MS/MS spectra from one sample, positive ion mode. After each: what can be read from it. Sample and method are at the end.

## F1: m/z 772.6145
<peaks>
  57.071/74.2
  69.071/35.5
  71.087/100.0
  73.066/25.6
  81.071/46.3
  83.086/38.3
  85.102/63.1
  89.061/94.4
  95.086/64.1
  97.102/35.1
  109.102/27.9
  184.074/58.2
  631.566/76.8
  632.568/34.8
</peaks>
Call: Small ions: 95.086 C7H11+, 89.061 C4H9O2+, 85.102 C6H13+. Often a marker: 89.061 (polyethylene glycol unit); isomers are possible. tR 15.5 min.

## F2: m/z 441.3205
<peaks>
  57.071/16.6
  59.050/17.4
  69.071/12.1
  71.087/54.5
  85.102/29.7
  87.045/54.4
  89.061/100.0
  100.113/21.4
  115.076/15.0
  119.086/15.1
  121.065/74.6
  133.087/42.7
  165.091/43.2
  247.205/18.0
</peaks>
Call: Fragments: 165.091 C10H13O2+, 121.065 C8H9O+, 87.045 C4H7O2+, 71.087 C5H11+. Tentatively CCCCCCCCCc1ccc(OCCOCCOCCOCCOCCO)cc1 or a related isomer (C25H44O6, [M+H]+). Likely class: Phenol ethers. Estimated probability 0.52. tR 15.5 min.
Candidates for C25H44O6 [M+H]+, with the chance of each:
- 41% CCCCCCCCCc1ccc(OCCOCCOCCOCCOCCO)cc1
- 59% something else

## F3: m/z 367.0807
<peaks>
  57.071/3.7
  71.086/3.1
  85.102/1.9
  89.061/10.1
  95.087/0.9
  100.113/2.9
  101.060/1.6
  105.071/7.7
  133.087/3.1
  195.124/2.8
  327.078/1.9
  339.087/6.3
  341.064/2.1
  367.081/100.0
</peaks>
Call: Mass differences fit CO to 339.087. Tentative composition C20H15O7+. A better scan would help confirm this. tR 15.5 min.

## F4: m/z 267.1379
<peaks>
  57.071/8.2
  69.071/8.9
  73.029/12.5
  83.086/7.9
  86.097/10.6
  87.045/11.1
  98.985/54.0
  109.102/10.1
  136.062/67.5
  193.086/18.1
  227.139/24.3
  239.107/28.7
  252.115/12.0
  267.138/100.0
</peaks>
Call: Mass differences fit C2H4 to 239.107. Small ions: 136.062 C5H6N5+, 87.045 C4H7O2+, 73.029 C3H5O2+. Often a marker: 136.062 (protonated adenine); isomers are possible. tR 15.5 min.

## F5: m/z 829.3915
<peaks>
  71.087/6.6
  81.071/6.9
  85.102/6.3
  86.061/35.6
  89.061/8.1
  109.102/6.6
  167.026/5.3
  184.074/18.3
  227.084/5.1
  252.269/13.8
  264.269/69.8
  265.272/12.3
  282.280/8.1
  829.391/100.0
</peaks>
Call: Small ions: 89.061 C4H9O2+, 86.061 C4H8NO+, 81.071 C6H9+. tR 15.4 min.

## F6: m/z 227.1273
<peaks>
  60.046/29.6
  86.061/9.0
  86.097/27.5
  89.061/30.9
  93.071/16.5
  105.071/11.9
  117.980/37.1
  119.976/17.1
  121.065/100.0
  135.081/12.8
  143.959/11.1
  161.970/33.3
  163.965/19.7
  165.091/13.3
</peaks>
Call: Small ions: 121.065 C8H9O+, 89.061 C4H9O2+, 86.097 C5H12N+. Often a marker: 89.061 (polyethylene glycol unit), 86.097 (leucine or isoleucine immonium); isomers are possible. tR 15.6 min.

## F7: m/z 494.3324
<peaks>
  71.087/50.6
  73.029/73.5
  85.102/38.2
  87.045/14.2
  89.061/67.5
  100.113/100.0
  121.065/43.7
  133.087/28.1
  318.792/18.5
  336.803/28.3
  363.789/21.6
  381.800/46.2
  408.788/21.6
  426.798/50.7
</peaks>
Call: Small ions: 100.113 C6H14N+, 89.061 C4H9O2+, 73.029 C3H5O2+. Often a marker: 89.061 (polyethylene glycol unit); isomers are possible. Formula candidates: C24H48NO9+, score 0.32. tR 15.6 min.

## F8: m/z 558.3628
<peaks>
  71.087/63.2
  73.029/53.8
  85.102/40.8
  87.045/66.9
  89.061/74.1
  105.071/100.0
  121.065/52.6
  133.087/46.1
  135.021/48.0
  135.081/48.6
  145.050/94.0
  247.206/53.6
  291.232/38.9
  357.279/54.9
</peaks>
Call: Tentative composition C29H52NO9+. Estimated probability 0.56. tR 15.5 min.

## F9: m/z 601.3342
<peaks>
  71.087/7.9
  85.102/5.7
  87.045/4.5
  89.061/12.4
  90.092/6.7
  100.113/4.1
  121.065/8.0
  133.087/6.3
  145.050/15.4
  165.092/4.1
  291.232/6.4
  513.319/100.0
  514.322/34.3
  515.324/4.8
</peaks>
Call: Small ions: 121.065 C8H9O+, 90.092 C4H12NO+, 89.061 C4H9O2+. tR 15.4 min.

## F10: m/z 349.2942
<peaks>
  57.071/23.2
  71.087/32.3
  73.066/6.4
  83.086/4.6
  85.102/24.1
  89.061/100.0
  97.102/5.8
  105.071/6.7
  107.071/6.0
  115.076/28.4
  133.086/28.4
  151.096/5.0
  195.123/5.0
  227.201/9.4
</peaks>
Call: Fragments: 115.076 C6H11O2+, 71.087 C5H11+. Tentatively 2-[2-[2-(2-undecoxyethoxy)ethoxy]ethoxy]ethanol, CCCCCCCCCCCOCCOCCOCCOCCO or a related isomer (C19H40O5, [M+H]+). Likely class: Organooxygen compounds. Estimated probability 0.70. tR 15.4 min.
Candidates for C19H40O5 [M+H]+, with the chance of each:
- 70% 2-[2-[2-(2-undecoxyethoxy)ethoxy]ethoxy]ethanol, CCCCCCCCCCCOCCOCCOCCOCCO
- 30% something else

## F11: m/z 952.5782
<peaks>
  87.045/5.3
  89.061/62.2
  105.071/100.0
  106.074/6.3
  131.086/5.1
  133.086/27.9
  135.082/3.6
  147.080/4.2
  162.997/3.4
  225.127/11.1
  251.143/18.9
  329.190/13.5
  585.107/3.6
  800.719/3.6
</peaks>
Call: Small ions: 133.086 C6H13O3+, 105.071 C8H9+, 89.061 C4H9O2+. Often a marker: 133.086 (polyethylene glycol unit), 89.061 (polyethylene glycol unit); isomers are possible. tR 15.6 min.

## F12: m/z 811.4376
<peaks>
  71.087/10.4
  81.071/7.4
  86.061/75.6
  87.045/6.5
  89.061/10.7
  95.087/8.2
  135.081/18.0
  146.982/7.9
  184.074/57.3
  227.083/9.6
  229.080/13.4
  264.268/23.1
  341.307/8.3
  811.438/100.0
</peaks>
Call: Small ions: 135.081 C9H11O+, 89.061 C4H9O2+, 86.061 C4H8NO+. tR 15.5 min.

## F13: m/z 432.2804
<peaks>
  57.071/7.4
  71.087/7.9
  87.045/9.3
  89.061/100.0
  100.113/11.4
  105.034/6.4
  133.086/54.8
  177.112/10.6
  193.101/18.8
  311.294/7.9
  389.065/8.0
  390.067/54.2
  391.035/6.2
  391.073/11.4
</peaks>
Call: Likely Nonaethylene glycol, OCCOCCOCCOCCOCCOCCOCCOCCOCCO (C18H38O10, [M+NH4]+). A better scan would help confirm this. Estimated probability 0.81. tR 15.6 min.
Candidates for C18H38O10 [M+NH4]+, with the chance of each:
- 81% Nonaethylene glycol, OCCOCCOCCOCCOCCOCCOCCOCCOCCO
- 19% something else

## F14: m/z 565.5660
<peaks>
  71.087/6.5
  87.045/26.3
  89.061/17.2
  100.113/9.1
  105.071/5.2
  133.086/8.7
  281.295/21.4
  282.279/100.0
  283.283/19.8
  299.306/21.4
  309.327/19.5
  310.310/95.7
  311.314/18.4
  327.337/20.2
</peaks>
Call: Fragment formulas: 310.310 C20H40NO+, 299.306 C18H39N2O+, 282.279 C18H36NO+, 87.045 C4H7O2+. [M+H]+ of C36H72N2O2; probably N-[2-(hexadecanoylamino)ethyl]octadecanamide, CCCCCCCCCCCCCCCCCC(=O)NCCNC(=O)CCCCCCCCCCCCCCC or a near isomer. Estimated probability 0.71. tR 15.5 min.
Candidates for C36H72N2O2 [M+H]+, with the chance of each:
- 71% N-[2-(hexadecanoylamino)ethyl]octadecanamide, CCCCCCCCCCCCCCCCCC(=O)NCCNC(=O)CCCCCCCCCCCCCCC
- 29% something else

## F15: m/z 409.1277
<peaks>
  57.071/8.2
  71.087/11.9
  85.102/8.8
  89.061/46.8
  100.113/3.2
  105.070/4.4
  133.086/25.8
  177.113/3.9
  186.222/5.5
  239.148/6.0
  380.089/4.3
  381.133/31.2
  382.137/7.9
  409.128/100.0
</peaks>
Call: Mass differences fit CO to 381.133. Formula candidates: C23H21O7+, score 0.79. Assuming C23H21O7+: fragment formulas: 381.133 C22H21O6+, 105.070 C8H9+, 89.061 C4H9O2+, 71.087 C5H11+, 57.071 C4H9+. tR 15.4 min.

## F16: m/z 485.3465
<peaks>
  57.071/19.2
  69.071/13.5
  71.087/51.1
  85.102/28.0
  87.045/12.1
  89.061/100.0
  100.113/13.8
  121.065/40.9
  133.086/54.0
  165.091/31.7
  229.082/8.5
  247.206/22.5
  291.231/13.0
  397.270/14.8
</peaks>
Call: Tentatively CCCCCCCCCc1ccc(OCCOCCOCCOCCOCCOCCO)cc1 or a related isomer (C27H48O7, [M+H]+). Estimated probability 0.52. tR 15.4 min.
Candidates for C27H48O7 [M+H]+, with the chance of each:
- 37% CCCCCCCCCc1ccc(OCCOCCOCCOCCOCCOCCO)cc1
- 5% CCCCCCCCCc1ccccc1OCCOCCOCCOCCOCCOCCO
- 4% CCCCCCC(C)(C)c1ccc(OCCOCCOCCOCCOCCOCCO)cc1
- 54% something else

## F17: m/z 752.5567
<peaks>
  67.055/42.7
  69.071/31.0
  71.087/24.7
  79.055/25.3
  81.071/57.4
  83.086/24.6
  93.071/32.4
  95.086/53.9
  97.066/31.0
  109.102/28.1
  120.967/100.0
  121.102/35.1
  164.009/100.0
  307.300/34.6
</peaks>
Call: Probably PE O-36:2, C41H80NO7P, as [M+Na]+. This ion alone may not settle the call. Estimated probability 0.82. tR 15.5 min.

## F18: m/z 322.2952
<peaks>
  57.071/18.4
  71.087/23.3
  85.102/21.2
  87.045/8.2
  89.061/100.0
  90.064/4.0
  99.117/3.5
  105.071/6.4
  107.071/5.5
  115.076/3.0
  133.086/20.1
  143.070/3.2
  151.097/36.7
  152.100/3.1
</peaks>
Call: Main product ions: 151.097 C6H15O4+, 85.102 C6H13+, 71.087 C5H11+. [M+NH4]+ of C17H36O4; probably 2-[2-(2-undecoxyethoxy)ethoxy]ethanol, CCCCCCCCCCCOCCOCCOCCO or a near isomer. Likely class: Organooxygen compounds. Estimated probability 0.71. tR 15.5 min.
Candidates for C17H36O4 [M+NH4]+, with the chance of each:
- 71% 2-[2-(2-undecoxyethoxy)ethoxy]ethanol, CCCCCCCCCCCOCCOCCOCCO
- 29% something else

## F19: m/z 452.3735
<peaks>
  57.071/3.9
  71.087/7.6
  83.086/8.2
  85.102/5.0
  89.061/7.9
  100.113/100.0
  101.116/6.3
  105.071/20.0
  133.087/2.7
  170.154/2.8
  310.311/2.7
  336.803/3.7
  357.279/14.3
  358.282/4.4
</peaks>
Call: Peaks explained: 357.279 C24H37O2+, 105.071 C8H9+, 83.086 C6H11+. Tentative composition C27H50NO4+. Estimated probability 0.79. tR 15.6 min.

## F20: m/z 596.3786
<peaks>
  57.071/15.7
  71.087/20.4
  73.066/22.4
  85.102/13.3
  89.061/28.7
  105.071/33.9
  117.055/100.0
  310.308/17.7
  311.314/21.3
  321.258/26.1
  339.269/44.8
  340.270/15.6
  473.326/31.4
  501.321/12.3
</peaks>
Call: Small ions: 117.055 C5H9O3+, 105.071 C8H9+, 89.061 C4H9O2+. Often a marker: 89.061 (polyethylene glycol unit); isomers are possible. tR 15.4 min.

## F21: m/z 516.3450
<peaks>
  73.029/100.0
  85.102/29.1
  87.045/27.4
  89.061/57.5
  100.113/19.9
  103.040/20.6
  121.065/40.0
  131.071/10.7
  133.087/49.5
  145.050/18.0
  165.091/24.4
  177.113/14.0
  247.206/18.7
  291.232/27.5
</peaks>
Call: Formula candidates: C27H51NO6P+, score 0.76. The first would be C27H50NO6P as [M+H]+. Assuming C27H51NO6P+: assigned ions: 291.232 C19H31O2+, 121.065 C8H9O+, 85.102 C6H13+, 73.029 C3H5O2+. tR 15.5 min.

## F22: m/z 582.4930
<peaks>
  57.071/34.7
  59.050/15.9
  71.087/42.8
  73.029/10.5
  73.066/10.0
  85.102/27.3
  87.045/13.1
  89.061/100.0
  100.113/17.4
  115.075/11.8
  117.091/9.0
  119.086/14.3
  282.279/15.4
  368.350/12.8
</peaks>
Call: Peaks explained: 85.102 C6H13+, 71.087 C5H11+, 57.071 C4H9+. Tentatively CCCCCCCCCCCCCCCCCOCCOCCOCCOCCOCCOCCOCCO or a related isomer (C31H64O8, [M+NH4]+). Likely class: Organooxygen compounds. Estimated probability 0.51. tR 15.6 min.
Candidates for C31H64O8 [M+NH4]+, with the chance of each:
- 18% CCCCCCCCCCCCCCCCCOCCOCCOCCOCCOCCOCCOCCO
- 8% CCCCCCCCCCCCCCOCC(C)OCC(C)OCC(C)OCCOCCOCCOCCO
- 7% CCCCCCCCCCCCCCCOCC(C)OCC(C)OCCOCCOCCOCCOCCO
- 67% something else

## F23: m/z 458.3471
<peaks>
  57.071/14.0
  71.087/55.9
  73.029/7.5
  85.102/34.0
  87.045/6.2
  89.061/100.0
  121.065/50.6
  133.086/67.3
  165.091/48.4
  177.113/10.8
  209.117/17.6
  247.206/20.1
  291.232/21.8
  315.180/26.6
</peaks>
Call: Tentatively CCCCCCCCCc1ccc(OCCOCCOCCOCCOCCO)cc1 or a related isomer (C25H44O6, [M+NH4]+). Likely class: Benzene and substituted derivatives. Estimated probability 0.51. tR 15.4 min.
Candidates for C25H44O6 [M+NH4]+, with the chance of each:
- 17% CCCCCCCCCc1ccc(OCCOCCOCCOCCOCCO)cc1
- 13% CCCCCCC(C)(C)c1ccc(OCCOCCOCCOCCOCCO)cc1
- 70% something else

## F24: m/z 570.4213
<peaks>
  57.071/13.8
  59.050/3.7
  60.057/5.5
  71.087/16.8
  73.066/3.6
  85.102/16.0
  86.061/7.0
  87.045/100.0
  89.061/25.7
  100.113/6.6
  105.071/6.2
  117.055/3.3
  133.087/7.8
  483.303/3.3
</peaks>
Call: Fragments: 89.061 C4H9O2+, 87.045 C4H7O2+. Tentatively CCCCCCCCCCOCCOCCOCCOCCOCCOCCOCCOCCOC(C)=O or a related isomer (C28H56O10, [M+NH4]+). Likely class: Carboxylic acids and derivatives. Estimated probability 0.62. tR 15.6 min.
Candidates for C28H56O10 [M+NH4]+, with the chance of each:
- 62% CCCCCCCCCCOCCOCCOCCOCCOCCOCCOCCOCCOC(C)=O
- 38% something else

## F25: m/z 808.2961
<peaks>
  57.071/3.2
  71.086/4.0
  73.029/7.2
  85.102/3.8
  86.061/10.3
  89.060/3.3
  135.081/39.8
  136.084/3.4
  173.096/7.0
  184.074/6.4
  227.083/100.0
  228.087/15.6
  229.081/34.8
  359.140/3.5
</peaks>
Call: Small ions: 135.081 C9H11O+, 86.061 C4H8NO+, 73.029 C3H5O2+. tR 15.4 min.

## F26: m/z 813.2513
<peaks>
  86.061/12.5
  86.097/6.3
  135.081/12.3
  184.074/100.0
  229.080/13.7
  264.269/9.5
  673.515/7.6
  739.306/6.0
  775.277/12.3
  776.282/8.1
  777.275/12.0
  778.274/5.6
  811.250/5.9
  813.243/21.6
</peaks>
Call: Mass differences fit HCl to 777.275. Small ions: 135.081 C9H11O+, 86.097 C5H12N+, 86.061 C4H8NO+. tR 15.6 min.

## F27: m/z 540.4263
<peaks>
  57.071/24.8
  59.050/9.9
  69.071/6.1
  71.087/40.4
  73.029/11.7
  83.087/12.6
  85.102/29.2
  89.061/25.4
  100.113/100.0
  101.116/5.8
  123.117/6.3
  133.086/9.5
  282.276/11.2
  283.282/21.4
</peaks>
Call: Tentative composition C31H58NO6+. The call may need more than this one scan. Estimated probability 0.69. tR 15.5 min.

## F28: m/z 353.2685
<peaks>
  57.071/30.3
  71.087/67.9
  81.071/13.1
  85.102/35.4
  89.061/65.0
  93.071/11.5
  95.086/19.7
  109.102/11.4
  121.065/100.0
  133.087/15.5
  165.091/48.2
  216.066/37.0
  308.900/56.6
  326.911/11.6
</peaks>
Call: Fragments: 165.091 C10H13O2+, 121.065 C8H9O+, 71.087 C5H11+. Tentatively 2-[2-[2-(4-nonylphenoxy)ethoxy]ethoxy]ethanol, CCCCCCCCCc1ccc(OCCOCCOCCO)cc1 or a related isomer (C21H36O4, [M+H]+). Estimated probability 0.50. tR 15.6 min.
Candidates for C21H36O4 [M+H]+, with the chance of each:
- 20% 2-[2-[2-(4-nonylphenoxy)ethoxy]ethoxy]ethanol, CCCCCCCCCc1ccc(OCCOCCOCCO)cc1
- 80% something else

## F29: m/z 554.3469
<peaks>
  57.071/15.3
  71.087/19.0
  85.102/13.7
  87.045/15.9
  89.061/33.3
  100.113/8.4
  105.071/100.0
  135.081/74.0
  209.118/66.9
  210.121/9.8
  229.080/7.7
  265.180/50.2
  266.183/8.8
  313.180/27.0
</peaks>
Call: Fragment formulas: 313.180 C20H25O3+, 265.180 C16H25O3+, 209.118 C12H17O3+, 135.081 C9H11O+, 105.071 C8H9+, 71.087 C5H11+. Likely formula C33H44O6 ([M+NH4]+, ion C33H48NO6+). Estimated probability 0.77. tR 15.6 min.

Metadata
Source: Fusarium fujikuroi
Acquired on: Q Exactive
Material: culture extract
Medium: low-nitrogen ICI medium (6 mM NH4NO3)
Treatment: unconditioned medium control
Project: Fusarium
